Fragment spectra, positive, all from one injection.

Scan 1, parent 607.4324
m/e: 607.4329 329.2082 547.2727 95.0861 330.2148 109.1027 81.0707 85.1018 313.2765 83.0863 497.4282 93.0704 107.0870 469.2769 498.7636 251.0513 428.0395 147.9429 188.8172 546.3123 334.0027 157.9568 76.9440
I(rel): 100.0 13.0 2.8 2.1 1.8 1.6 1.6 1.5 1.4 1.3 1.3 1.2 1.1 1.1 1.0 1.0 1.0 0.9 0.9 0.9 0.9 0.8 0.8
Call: Ion formula probably C37H60NaO5+. It comes off at 6.3 min.
Assigned peaks: 607.4329 = C37H60NaO5+ precursor; 330.2148 = C19H31NaO3+•; 329.2082 = C19H30NaO3+; 95.0861 = C7H11+; 93.0704 = C7H9+; 85.1018 = C6H13+; 83.0863 = C6H11+; 81.0707 = C6H9+

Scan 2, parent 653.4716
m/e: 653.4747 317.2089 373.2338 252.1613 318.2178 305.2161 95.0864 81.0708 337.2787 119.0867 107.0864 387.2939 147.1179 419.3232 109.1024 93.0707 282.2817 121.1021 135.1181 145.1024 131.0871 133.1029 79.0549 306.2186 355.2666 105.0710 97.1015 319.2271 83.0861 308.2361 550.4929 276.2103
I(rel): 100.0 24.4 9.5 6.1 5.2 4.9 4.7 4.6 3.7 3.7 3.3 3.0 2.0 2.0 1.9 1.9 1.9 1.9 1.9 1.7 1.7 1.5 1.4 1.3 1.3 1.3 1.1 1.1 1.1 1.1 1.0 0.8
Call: Ion formula probably C39H66NaO6+. It comes off at 6.4 min.
Assigned peaks: 653.4747 = C39H66NaO6+ precursor; 373.2338 = C21H34NaO4+; 319.2271 = C20H31O3+; 317.2089 = C18H30NaO3+; 107.0864 = C8H11+; 97.1015 = C7H13+; 95.0864 = C7H11+; 93.0707 = C7H9+; 83.0861 = C6H11+; 81.0708 = C6H9+; 79.0549 = C6H7+

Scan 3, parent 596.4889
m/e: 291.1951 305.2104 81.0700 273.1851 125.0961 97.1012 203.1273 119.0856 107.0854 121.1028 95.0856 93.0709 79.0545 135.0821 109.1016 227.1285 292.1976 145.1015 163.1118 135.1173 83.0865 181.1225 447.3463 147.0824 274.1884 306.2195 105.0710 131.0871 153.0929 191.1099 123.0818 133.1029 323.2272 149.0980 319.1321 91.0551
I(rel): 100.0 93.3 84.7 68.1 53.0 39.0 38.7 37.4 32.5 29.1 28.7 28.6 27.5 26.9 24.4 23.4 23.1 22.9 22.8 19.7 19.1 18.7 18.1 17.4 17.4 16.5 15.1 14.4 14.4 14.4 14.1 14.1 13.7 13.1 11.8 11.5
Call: Small ions: 145.1015 C11H13+, 135.1173 C10H15+, 119.0856 C9H11+, 109.1016 C8H13+, 107.0854 C8H11+, 97.1012 C7H13+, 95.0856 C7H11+, 91.0551 C7H7+, 81.0700 C6H9+, 79.0545 C6H7+. Formula: undetermined. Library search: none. It comes off at 6.4 min.

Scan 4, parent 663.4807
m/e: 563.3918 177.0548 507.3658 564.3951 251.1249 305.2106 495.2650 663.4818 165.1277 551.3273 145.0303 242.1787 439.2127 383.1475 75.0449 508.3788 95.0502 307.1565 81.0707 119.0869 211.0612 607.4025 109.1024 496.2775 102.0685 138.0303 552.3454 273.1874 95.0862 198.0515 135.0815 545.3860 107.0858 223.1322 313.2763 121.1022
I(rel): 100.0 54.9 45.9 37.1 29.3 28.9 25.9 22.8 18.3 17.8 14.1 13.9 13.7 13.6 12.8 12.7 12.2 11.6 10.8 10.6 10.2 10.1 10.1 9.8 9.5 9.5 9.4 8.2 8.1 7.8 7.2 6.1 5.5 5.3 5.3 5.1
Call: Ion C39H67O8+, likely [M+H]+ of C39H66O8; structure open. Likely class: Cinnamic acids and derivatives. A better scan would help confirm this. Estimated probability 0.90. It comes off at 6.4 min.
Assigned peaks: 663.4818 = C39H67O8+ precursor; 563.3918 = C33H55O7+; 545.3860 = C33H53O6+; 508.3788 = C30H52O6+•; 507.3658 = C30H51O6+; 305.2106 = C19H29O3+; 223.1322 = C13H19O3+; 211.0612 = C10H11O5+; 177.0548 = C10H9O3+; 165.1277 = C11H17O+; 107.0858 = C8H11+; 95.0862 = C7H11+; 81.0707 = C6H9+; 75.0449 = C3H7O2+
Possible structures for C39H66O8 [M+H]+ (probability): COc1cc(C=CC(=O)OCCCCCCCCCCCCCCCCCCCCCCCCCC(=O)OCC(O)CO)ccc1O: 0.37; none of these: 0.63

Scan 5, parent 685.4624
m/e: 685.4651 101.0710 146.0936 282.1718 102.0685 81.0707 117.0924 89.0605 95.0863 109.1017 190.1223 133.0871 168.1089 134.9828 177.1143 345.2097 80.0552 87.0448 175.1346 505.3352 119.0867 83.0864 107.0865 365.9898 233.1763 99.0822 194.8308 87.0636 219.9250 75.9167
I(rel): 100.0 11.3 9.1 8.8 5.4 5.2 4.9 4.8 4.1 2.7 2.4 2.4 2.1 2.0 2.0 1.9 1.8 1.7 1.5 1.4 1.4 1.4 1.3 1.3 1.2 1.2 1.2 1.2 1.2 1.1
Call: Small ions: 109.1017 C8H13+, 107.0865 C8H11+, 101.0710 C4H9N2O+, 95.0863 C7H11+, 89.0605 C4H9O2+, 87.0448 C4H7O2+, 83.0864 C6H11+, 81.0707 C6H9+. Often a marker: 89.0605 (polyethylene glycol unit); isomers are possible. Formula: undetermined. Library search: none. It comes off at 6.4 min.

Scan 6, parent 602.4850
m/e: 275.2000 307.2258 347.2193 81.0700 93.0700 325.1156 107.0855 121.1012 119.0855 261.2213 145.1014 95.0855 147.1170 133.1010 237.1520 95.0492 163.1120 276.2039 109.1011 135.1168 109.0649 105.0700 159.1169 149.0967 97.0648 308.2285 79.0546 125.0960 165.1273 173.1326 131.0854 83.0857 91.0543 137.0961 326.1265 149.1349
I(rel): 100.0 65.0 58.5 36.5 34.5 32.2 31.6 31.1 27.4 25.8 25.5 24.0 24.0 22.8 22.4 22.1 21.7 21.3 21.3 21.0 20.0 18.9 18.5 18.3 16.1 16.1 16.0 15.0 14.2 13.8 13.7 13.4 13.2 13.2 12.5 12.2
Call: Small ions: 173.1326 C13H17+, 163.1120 C11H15O+, 159.1169 C12H15+, 149.0967 C10H13O+, 147.1170 C11H15+, 145.1014 C11H13+, 135.1168 C10H15+, 131.0854 C10H11+, 119.0855 C9H11+, 109.1011 C8H13+, 109.0649 C7H9O+, 107.0855 C8H11+, 105.0700 C8H9+, 95.0855 C7H11+, 93.0700 C7H9+, 91.0543 C7H7+, 83.0857 C6H11+, 81.0700 C6H9+, 79.0546 C6H7+. Formula: undetermined. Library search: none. It comes off at 6.3 min.

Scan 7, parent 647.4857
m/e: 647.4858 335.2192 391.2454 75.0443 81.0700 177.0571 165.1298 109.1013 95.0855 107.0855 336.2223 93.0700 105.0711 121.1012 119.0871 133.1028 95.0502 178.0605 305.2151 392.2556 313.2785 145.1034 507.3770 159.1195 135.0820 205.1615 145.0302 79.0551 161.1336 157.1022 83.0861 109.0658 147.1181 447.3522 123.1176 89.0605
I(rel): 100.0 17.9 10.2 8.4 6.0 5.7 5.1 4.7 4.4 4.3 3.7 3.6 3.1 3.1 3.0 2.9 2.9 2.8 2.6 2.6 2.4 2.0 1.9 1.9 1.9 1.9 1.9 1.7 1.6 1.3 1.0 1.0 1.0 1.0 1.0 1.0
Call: Ion C37H68NaO7+, likely [M+Na]+ of C37H68O7; structure open. Estimated probability 0.72. It comes off at 6.3 min.
Assigned peaks: 647.4858 = C37H68NaO7+ precursor; 391.2454 = C21H36NaO5+; 335.2192 = C18H32NaO4+; 123.1176 = C9H15+; 109.1013 = C8H13+; 107.0855 = C8H11+; 95.0855 = C7H11+; 93.0700 = C7H9+; 83.0861 = C6H11+; 81.0700 = C6H9+; 79.0551 = C6H7+; 75.0443 = C3H7O2+

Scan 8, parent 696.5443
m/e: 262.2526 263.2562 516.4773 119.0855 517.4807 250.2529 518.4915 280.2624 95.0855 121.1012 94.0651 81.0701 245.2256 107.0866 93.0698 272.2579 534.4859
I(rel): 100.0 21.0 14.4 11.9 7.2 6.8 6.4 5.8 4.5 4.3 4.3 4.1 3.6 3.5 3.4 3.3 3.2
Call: A weak lead: HexCer 34:3;O2, C40H73NO8, [M+H]+. Estimated probability 0.54. It comes off at 6.3 min.
Assigned peaks: 518.4915 = C34H64NO2+; 516.4773 = C34H62NO2+; 280.2624 = C18H34NO+; 262.2526 = C18H32N+; 250.2529 = C17H32N+; 119.0855 = C9H11+; 95.0855 = C7H11+; 94.0651 = C6H8N+; 81.0701 = C6H9+

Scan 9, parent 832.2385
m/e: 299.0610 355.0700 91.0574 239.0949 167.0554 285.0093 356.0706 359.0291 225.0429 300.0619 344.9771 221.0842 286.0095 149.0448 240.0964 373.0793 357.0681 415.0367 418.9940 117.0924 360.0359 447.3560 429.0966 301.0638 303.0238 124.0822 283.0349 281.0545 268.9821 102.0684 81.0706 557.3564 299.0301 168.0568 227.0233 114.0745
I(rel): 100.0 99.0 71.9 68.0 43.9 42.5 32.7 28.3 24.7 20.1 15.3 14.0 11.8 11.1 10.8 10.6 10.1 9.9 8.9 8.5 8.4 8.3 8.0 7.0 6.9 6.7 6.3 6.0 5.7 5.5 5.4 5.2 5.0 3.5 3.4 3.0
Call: Likely siloxane background ion. Estimated probability 0.95. It comes off at 6.3 min.

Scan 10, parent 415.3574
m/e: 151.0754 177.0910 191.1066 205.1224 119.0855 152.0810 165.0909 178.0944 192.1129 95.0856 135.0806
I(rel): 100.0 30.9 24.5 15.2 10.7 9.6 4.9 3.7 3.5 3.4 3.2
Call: Ion formula probably C28H47O2+. Likely class: Prenol lipids. Estimated probability 0.87. It comes off at 6.3 min.
Assigned peaks: 205.1224 = C13H17O2+; 191.1066 = C12H15O2+; 177.0910 = C11H13O2+; 165.0909 = C10H13O2+; 151.0754 = C9H11O2+; 119.0855 = C9H11+
Possible structures for C28H46O2 [M+H]+ (probability): CC(C)=CCCC(C)CCCC(C)CCCC1(C)CCc2cc(O)c(C)c(C)c2O1: 0.28; CC(C)=CCCC(C)CCCC(C)CCCC1(C)CCc2c(C)c(O)cc(C)c2O1: 0.13; none of these: 0.59

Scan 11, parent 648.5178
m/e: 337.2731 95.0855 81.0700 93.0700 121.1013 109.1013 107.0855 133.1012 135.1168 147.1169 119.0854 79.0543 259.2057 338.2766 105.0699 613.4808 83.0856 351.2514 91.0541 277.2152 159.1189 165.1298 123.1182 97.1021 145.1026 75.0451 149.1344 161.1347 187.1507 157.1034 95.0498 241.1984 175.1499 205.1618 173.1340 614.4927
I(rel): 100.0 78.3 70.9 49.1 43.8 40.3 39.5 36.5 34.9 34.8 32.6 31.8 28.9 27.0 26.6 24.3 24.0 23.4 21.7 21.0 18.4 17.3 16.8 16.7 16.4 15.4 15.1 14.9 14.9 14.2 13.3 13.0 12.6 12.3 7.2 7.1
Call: Ion formula probably C39H70NO6+. It comes off at 6.4 min.
Assigned peaks: 613.4808 = C39H65O5+; 351.2514 = C21H35O4+; 337.2731 = C21H37O3+; 277.2152 = C18H29O2+; 259.2057 = C18H27O+; 147.1169 = C11H15+; 135.1168 = C10H15+; 119.0854 = C9H11+; 109.1013 = C8H13+; 107.0855 = C8H11+; 105.0699 = C8H9+; 97.1021 = C7H13+; 95.0855 = C7H11+; 95.0498 = C6H7O+; 93.0700 = C7H9+; 91.0541 = C7H7+; 83.0856 = C6H11+; 81.0700 = C6H9+; 79.0543 = C6H7+; 75.0451 = C3H7O2+

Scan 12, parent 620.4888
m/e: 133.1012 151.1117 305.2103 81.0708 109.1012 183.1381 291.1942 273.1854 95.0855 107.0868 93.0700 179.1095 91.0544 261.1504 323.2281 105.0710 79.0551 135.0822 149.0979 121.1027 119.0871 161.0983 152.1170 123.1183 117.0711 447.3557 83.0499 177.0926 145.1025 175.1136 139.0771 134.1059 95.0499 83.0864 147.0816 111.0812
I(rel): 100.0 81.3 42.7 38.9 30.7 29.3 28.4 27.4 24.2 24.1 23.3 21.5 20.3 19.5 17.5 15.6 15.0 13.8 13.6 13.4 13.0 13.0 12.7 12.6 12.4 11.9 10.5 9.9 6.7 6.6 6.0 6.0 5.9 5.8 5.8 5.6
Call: Ion formula probably C37H66NO6+. It comes off at 6.4 min.
Assigned peaks: 305.2103 = C19H29O3+; 291.1942 = C18H27O3+; 273.1854 = C18H25O2+; 261.1504 = C19H19N+•; 183.1381 = C11H19O2+; 151.1117 = C10H15O+; 111.0812 = C7H11O+; 109.1012 = C8H13+; 95.0855 = C7H11+; 95.0499 = C6H7O+; 93.0700 = C7H9+; 91.0544 = C7H7+; 83.0864 = C6H11+; 83.0499 = C5H7O+; 81.0708 = C6H9+; 79.0551 = C6H7+

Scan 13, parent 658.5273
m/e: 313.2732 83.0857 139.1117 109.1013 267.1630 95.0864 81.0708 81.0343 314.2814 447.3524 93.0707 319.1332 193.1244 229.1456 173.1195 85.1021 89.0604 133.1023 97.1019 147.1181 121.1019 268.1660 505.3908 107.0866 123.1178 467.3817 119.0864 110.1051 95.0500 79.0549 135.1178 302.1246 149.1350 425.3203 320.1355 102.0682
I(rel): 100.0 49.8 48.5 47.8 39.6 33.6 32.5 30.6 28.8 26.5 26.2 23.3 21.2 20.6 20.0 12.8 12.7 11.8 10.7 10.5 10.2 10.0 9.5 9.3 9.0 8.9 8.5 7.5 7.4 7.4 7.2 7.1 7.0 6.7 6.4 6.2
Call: Small ions: 123.1178 C9H15+, 119.0864 C9H11+, 109.1013 C8H13+, 97.1019 C7H13+, 95.0864 C7H11+, 95.0500 C6H7O+, 93.0707 C7H9+, 89.0604 C4H9O2+, 85.1021 C6H13+, 83.0857 C6H11+, 81.0708 C6H9+, 81.0343 C5H5O+, 79.0549 C6H7+. Formula: undetermined. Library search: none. It comes off at 6.4 min.

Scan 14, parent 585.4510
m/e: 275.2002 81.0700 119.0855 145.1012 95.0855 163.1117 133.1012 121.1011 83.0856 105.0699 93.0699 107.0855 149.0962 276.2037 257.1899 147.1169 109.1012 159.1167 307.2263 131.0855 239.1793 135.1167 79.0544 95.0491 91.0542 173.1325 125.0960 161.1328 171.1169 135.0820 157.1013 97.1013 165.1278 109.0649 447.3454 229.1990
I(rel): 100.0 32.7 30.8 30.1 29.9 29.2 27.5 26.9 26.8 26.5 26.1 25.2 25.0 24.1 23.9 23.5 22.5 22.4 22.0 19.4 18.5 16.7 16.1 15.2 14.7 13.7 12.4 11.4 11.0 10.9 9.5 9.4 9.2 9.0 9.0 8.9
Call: Ion formula probably C37H61O5+. It comes off at 6.4 min.
Assigned peaks: 447.3454 = C28H47O4+; 307.2263 = C19H31O3+; 275.2002 = C18H27O2+; 257.1899 = C18H25O+; 239.1793 = C18H23+; 173.1325 = C13H17+; 171.1169 = C13H15+; 165.1278 = C11H17O+; 163.1117 = C11H15O+; 161.1328 = C12H17+; 159.1167 = C12H15+; 157.1013 = C12H13+; 149.0962 = C10H13O+; 147.1169 = C11H15+; 145.1012 = C11H13+; 135.1167 = C10H15+; 131.0855 = C10H11+; 125.0960 = C8H13O+; 119.0855 = C9H11+; 109.1012 = C8H13+; 109.0649 = C7H9O+; 107.0855 = C8H11+; 105.0699 = C8H9+; 97.1013 = C7H13+; 95.0855 = C7H11+; 95.0491 = C6H7O+; 93.0699 = C7H9+; 91.0542 = C7H7+; 83.0856 = C6H11+; 81.0700 = C6H9+; 79.0544 = C6H7+

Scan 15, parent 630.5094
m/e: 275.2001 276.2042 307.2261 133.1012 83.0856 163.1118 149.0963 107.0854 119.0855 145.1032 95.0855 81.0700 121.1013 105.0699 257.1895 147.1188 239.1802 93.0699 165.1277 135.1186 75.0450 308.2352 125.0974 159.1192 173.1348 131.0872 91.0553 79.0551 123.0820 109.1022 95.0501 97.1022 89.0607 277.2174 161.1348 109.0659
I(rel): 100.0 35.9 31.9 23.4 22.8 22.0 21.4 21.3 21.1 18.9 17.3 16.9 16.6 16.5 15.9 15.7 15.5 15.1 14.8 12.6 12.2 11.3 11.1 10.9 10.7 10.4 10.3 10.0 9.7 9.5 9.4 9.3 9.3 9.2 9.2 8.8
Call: Ion C39H68NO5+, likely [M+NH4]+ of C39H64O5; structure open. Estimated probability 0.77. It comes off at 6.4 min.
Assigned peaks: 308.2352 = C19H32O3+•; 307.2261 = C19H31O3+; 277.2174 = C18H29O2+; 275.2001 = C18H27O2+; 257.1895 = C18H25O+; 239.1802 = C18H23+; 165.1277 = C11H17O+; 163.1118 = C11H15O+; 149.0963 = C10H13O+; 119.0855 = C9H11+; 107.0854 = C8H11+; 105.0699 = C8H9+; 95.0855 = C7H11+; 95.0501 = C6H7O+; 93.0699 = C7H9+; 83.0856 = C6H11+; 81.0700 = C6H9+; 79.0551 = C6H7+; 75.0450 = C3H7O2+

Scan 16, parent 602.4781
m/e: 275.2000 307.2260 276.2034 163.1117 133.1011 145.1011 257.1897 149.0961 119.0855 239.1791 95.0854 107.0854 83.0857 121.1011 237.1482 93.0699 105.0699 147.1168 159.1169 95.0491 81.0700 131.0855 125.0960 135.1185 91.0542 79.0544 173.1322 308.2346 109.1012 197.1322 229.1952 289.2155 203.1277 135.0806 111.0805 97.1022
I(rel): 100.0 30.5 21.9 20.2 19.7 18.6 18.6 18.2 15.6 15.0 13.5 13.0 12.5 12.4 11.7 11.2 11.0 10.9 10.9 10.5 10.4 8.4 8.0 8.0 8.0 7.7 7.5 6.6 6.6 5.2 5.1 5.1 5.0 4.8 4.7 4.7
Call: Ion formula probably C37H64NO5+. Estimated probability 0.56. It comes off at 6.4 min.
Assigned peaks: 307.2260 = C19H31O3+; 289.2155 = C19H29O2+; 275.2000 = C18H27O2+; 257.1897 = C18H25O+; 239.1791 = C18H23+; 237.1482 = C14H21O3+; 229.1952 = C17H25+; 203.1277 = C10H19O4+; 197.1322 = C15H17+; 173.1322 = C13H17+; 163.1117 = C11H15O+; 159.1169 = C12H15+; 149.0961 = C10H13O+; 147.1168 = C11H15+; 145.1011 = C11H13+; 135.0806 = C9H11O+; 131.0855 = C10H11+; 125.0960 = C8H13O+; 119.0855 = C9H11+; 111.0805 = C7H11O+; 109.1012 = C8H13+; 107.0854 = C8H11+; 105.0699 = C8H9+; 95.0854 = C7H11+; 95.0491 = C6H7O+; 93.0699 = C7H9+; 91.0542 = C7H7+; 83.0857 = C6H11+; 81.0700 = C6H9+; 79.0544 = C6H7+

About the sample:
Source: Zea mays with Bacillus subtilis
Instrument: Q-Exactive
Preparation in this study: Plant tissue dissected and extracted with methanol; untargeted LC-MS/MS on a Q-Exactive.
Treatment: Bacillus subtilis inoculation
Material: corn plant tissue
Extract: methanol
Study: Corn-Bacillus Interaction V
Tags: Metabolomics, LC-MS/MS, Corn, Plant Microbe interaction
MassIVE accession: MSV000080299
